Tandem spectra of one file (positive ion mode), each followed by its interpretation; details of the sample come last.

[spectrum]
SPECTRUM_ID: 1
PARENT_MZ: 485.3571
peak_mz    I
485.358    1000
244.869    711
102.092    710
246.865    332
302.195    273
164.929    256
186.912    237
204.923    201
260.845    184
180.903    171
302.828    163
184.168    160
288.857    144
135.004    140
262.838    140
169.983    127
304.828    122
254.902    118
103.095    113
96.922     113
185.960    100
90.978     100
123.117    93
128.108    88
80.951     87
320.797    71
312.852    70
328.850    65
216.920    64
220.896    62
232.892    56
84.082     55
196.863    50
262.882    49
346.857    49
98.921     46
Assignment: Tentative composition C26H49N2O6+. Much of the strong signal is not assigned to this ion. Observed at 17 s.

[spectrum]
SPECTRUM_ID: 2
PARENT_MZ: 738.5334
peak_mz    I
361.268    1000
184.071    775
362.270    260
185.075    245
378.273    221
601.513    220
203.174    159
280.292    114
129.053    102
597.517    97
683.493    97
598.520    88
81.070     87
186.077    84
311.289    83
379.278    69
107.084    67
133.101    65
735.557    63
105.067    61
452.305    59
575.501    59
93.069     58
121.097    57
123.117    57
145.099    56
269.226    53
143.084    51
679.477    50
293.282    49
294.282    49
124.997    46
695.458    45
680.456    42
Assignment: By mass alone: 133.101 C10H13+, 123.117 C9H15+, 121.097 C4H13N2O2+, 93.069 C7H9+, 81.070 C6H9+. Observed at 563 s.

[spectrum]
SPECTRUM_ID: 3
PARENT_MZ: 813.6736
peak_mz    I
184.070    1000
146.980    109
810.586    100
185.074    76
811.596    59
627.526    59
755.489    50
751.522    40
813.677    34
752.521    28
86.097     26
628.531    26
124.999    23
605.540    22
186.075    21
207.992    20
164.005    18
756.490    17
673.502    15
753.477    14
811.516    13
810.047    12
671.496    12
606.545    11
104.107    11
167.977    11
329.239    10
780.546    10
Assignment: Tentative composition C47H92N2O6P+. The selected precursor is its M+2 isotope peak. Observed at 572 s.

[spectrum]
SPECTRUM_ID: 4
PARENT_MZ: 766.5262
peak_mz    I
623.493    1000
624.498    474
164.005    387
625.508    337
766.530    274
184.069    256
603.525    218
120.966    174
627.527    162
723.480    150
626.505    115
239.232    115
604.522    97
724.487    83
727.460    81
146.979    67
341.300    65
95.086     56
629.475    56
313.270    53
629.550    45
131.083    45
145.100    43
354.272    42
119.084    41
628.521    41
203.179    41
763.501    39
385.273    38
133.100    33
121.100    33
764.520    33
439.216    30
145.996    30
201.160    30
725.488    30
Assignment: Mass differences fit C2H8NO4P to 625.508. By mass alone: 95.086 C7H11+. Observed at 611 s.

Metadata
Sample origin: Mus musculus
MS platform: impact
Study design: Untargeted metabolomics of mouse reproductive tract tissue after vaginal colonization with GBS, Candida or Trichomonas. Tissues sampled are vagina, cervix and uterus at different days post colonization.
Preparation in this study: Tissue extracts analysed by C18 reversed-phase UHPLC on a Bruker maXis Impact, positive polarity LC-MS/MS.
Treatment: GBS colonization
Method: C18 RP-UHPLC positive maXis Impact
Material: cervix
